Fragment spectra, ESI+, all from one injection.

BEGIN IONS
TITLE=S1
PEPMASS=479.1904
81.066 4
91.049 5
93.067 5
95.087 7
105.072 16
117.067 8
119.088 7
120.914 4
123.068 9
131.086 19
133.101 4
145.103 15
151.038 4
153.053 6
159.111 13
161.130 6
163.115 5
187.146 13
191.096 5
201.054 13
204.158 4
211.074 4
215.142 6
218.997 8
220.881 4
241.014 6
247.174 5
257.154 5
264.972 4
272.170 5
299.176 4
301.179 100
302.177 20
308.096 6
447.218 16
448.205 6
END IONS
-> Not annotated. Observed at 5.9 min.

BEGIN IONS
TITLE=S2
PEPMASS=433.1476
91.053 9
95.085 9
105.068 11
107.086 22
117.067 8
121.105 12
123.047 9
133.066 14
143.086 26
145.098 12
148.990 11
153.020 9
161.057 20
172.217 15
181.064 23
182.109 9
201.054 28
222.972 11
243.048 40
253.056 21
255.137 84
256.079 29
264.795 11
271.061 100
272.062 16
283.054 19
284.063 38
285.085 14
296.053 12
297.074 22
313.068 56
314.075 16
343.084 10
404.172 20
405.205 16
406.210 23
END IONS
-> Ion formula probably C22H25O9+. Observed at 5.5 min.
Peak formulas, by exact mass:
91.053 = C7H7+
95.085 = C7H11+
107.086 = C8H11+
133.066 = C9H9O+
143.086 = C11H11+
181.064 = C13H9O+
201.054 = C12H9O3+
243.048 = C10H11O7+
253.056 = C8H13O9+
255.137 = C17H19O2+
271.061 = C15H11O5+
297.074 = C17H13O5+
343.084 = C18H15O7+ loss of C4H10O2

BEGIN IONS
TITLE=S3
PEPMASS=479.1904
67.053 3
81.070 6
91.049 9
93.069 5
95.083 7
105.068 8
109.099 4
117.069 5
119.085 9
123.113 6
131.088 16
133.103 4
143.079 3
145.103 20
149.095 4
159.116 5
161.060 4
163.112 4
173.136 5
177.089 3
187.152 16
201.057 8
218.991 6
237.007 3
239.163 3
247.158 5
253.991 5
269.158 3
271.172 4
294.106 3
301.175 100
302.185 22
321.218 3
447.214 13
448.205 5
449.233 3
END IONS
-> No confident match or formula. Observed at 5.9 min.

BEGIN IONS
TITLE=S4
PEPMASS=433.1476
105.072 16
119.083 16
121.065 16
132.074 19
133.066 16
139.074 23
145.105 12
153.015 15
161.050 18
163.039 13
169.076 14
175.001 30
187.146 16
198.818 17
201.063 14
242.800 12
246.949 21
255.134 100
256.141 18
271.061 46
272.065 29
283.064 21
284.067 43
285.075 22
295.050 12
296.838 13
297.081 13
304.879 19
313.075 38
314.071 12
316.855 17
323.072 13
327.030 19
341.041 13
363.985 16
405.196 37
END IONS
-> Not annotated. Observed at 5.5 min.

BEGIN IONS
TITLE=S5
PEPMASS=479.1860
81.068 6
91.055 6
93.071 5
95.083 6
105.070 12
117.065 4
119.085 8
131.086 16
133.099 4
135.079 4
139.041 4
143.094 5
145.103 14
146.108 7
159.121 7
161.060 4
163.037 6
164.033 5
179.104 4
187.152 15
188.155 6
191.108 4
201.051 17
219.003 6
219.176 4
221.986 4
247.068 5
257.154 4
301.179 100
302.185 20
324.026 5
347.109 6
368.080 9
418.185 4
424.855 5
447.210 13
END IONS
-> No confident match or formula. Observed at 5.9 min.

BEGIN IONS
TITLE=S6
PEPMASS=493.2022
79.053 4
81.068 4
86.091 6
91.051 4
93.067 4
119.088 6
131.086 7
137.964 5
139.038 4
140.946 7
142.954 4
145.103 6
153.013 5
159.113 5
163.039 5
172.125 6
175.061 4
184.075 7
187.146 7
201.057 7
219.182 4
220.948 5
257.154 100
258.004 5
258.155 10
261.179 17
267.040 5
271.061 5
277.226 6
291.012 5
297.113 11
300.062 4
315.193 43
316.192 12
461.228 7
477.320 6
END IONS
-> Ion formula probably C23H34NaO10+. A better scan would help confirm this. Observed at 6.1 min.
Peak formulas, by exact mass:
131.086 = C10H11+
139.038 = C7H7O3+
163.039 = C9H7O3+
175.061 = C7H11O5+
257.154 = C17H21O2+
271.061 = C15H11O5+
291.012 = C11H8NaO8+

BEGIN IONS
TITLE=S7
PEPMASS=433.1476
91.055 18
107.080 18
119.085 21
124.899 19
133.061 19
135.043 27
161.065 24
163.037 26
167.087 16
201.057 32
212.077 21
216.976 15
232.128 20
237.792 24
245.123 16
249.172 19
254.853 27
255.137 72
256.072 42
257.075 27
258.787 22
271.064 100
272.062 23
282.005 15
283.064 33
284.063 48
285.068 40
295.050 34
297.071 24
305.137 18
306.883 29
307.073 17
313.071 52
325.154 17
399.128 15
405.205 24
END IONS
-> Unassigned. Observed at 5.5 min.

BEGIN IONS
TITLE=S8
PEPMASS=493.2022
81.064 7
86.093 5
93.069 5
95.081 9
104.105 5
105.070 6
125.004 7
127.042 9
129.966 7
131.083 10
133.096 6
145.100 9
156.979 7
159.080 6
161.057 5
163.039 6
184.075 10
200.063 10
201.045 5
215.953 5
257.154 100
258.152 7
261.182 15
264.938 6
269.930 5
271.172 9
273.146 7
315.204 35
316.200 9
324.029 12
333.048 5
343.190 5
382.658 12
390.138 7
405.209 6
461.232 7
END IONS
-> Ion formula probably C23H34NaO10+. Observed at 6.1 min.
Peak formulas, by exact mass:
93.069 = C7H9+
105.070 = C8H9+
145.100 = C11H13+
159.080 = C11H11O+
161.057 = C8H10NaO2+
163.039 = C9H7O3+
257.154 = C17H21O2+
261.182 = C15H26NaO2+

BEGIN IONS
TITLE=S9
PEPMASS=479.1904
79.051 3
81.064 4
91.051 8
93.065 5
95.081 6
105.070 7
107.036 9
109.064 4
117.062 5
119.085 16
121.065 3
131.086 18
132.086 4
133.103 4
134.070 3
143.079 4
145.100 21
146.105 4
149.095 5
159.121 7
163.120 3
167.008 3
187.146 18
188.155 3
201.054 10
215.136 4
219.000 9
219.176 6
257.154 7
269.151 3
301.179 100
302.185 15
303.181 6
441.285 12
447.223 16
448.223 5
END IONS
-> Ion formula probably C24H31O10+. Observed at 5.9 min.
Peak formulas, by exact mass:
105.070 = C8H9+
109.064 = C7H9O+
119.085 = C9H11+
131.086 = C10H11+
145.100 = C11H13+
149.095 = C10H13O+
201.054 = C12H9O3+
219.176 = C15H23O+
257.154 = C17H21O2+
301.179 = C19H25O3+

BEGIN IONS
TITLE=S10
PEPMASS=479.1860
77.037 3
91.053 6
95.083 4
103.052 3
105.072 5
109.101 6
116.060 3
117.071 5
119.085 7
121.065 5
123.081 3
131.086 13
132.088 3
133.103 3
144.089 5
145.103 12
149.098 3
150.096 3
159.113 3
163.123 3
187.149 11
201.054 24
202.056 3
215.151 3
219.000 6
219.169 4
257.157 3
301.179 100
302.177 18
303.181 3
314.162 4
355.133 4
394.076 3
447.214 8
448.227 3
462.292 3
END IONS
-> Not annotated. Observed at 5.8 min.

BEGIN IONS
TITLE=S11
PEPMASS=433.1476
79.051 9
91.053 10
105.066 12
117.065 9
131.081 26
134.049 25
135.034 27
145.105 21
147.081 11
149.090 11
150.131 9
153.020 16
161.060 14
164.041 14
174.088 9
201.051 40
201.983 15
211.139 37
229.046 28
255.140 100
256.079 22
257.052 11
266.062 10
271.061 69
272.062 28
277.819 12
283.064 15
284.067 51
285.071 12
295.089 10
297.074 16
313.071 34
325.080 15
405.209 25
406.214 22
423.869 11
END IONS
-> No confident match or formula. Observed at 5.4 min.

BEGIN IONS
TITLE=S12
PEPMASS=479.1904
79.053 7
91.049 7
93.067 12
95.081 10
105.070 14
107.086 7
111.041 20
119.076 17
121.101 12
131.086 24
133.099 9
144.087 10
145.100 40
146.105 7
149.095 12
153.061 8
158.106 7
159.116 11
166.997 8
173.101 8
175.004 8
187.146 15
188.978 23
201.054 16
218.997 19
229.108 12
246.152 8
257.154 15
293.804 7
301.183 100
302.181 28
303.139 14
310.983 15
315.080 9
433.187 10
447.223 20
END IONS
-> Unknown. Observed at 6.0 min.

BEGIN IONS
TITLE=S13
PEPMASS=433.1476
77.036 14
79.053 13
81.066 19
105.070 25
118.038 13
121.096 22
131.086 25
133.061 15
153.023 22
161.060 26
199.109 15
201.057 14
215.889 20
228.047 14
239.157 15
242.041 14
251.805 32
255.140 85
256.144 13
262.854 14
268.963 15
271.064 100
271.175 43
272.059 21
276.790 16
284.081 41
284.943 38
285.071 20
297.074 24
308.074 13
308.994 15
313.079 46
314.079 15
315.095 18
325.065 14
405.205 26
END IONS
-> No annotation. Observed at 5.6 min.

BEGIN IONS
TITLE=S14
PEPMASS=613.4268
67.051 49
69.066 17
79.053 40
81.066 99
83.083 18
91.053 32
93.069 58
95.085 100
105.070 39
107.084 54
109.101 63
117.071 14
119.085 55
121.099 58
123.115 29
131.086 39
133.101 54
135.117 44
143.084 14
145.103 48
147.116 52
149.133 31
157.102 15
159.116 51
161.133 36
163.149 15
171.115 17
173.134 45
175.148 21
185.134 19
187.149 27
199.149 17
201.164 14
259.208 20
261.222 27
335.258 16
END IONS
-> Ion formula probably C41H57O4+. Observed at 6.2 min.
Peak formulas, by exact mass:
91.053 = C7H7+
93.069 = C7H9+
95.085 = C7H11+
105.070 = C8H9+
107.084 = C8H11+
109.101 = C8H13+
117.071 = C9H9+
119.085 = C9H11+
131.086 = C10H11+
133.101 = C10H13+
135.117 = C10H15+
147.116 = C11H15+
149.133 = C11H17+
157.102 = C12H13+
159.116 = C12H15+
161.133 = C12H17+
163.149 = C12H19+
173.134 = C13H17+
175.148 = C13H19+
185.134 = C14H17+
187.149 = C14H19+
199.149 = C15H19+
201.164 = C15H21+
261.222 = C18H29O+
335.258 = C21H35O3+

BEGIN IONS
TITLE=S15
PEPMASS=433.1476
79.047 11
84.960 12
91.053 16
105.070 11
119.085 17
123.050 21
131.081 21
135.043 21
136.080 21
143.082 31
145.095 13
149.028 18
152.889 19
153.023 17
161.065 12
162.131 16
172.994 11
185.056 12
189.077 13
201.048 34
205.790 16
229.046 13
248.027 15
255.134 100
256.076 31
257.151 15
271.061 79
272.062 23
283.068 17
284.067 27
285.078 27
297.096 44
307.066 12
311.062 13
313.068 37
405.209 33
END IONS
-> Unassigned. Observed at 5.4 min.

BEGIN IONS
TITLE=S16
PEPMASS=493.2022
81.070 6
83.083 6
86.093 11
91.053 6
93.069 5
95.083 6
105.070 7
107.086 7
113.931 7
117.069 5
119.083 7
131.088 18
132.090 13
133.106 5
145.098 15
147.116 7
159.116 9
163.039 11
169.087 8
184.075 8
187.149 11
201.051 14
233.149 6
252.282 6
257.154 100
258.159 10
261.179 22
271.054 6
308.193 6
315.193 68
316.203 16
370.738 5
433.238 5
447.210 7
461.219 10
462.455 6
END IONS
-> Ion formula probably C23H34NaO10+. A better scan would help confirm this. Observed at 6.0 min.
Peak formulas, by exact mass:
81.070 = C6H9+
93.069 = C7H9+
105.070 = C8H9+
107.086 = C8H11+
117.069 = C9H9+
159.116 = C12H15+
163.039 = C9H7O3+
169.087 = C9H13O3+
187.149 = C14H19+
201.051 = C10H10NaO3+
257.154 = C17H21O2+

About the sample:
Sample origin: Tasmannia piperita
Mass spectrometer: Xevo G2 XS Tof
Preparation in this study: Plant extract analysed by UPLC-QTOF (Xevo G2 XS) in data-dependent acquisition mode.
Study design: Metabolomics profiling of an extract of the plant Tasmannia piperita, studied as a natural fungicide. Runs include data-dependent acquisitions of different extract preparations and acquisitions at different collision energy ramps.
Material: plant extract
Title: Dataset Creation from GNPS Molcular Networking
